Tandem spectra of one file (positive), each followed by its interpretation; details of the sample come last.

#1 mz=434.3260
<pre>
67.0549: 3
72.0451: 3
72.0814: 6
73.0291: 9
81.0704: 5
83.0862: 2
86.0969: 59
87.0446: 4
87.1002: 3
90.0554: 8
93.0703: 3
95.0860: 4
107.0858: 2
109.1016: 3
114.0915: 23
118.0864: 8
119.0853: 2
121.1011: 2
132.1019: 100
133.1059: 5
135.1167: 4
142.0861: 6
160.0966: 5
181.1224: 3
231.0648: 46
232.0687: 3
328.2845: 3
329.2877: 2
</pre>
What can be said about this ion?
Best ion formula, uncertain: C26H44NO4+. This spectrum alone may not be enough to confirm it. RT 369 s.
Annotated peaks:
- m/z 160.0966 C7H14NO3+
- m/z 95.0860 C7H11+
- m/z 81.0704 C6H9+
- m/z 73.0291 C3H5O2+

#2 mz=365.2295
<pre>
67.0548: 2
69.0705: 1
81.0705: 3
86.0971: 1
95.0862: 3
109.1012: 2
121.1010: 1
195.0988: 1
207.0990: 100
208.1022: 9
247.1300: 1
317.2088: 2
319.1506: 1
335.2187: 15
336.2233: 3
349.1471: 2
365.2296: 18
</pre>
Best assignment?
Ion C19H34NaO5+, likely [M+Na]+ of C19H34O5; structure open. Another ion of the same compound would help confirm this. RT 372 s.
Annotated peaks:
- m/z 365.2296 C19H34NaO5+ (precursor)
- m/z 207.0990 C10H16NaO3+ (C9H18O2 lost)

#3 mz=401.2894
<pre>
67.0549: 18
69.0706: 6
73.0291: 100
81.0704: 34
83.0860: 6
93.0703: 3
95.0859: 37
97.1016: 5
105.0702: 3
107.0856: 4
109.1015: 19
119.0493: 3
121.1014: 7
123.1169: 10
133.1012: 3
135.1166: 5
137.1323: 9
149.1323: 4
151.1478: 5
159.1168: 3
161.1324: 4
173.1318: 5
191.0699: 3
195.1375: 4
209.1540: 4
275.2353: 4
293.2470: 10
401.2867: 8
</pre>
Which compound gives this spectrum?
Ion C22H41O6+, likely [M+H]+ of C22H40O6; structure open. Class: Fatty Acyls. RT 374 s.
Annotated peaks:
- m/z 401.2867 C22H41O6+ (precursor)
- m/z 293.2470 C19H33O2+ (C3H8O4 lost)
- m/z 195.1375 C12H19O2+
- m/z 173.1318 C13H17+
- m/z 151.1478 C11H19+
- m/z 137.1323 C10H17+
- m/z 123.1169 C9H15+
- m/z 109.1015 C8H13+
- m/z 107.0856 C8H11+
- m/z 97.1016 C7H13+
- m/z 95.0859 C7H11+
- m/z 83.0860 C6H11+
- m/z 81.0704 C6H9+
- m/z 73.0291 C3H5O2+
- m/z 69.0706 C5H9+
- m/z 67.0549 C5H7+

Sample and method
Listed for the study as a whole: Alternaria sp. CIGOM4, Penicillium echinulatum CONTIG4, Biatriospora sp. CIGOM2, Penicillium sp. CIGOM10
MS platform: Q Exactive Plus
Run details: material: fungal solid rice culture extract; extract: methanol-chloroform 1:1, defatted with hexane
Data set: SELECTED DEEP SEA SEDIMENT FUNGI CIGOM 20211012
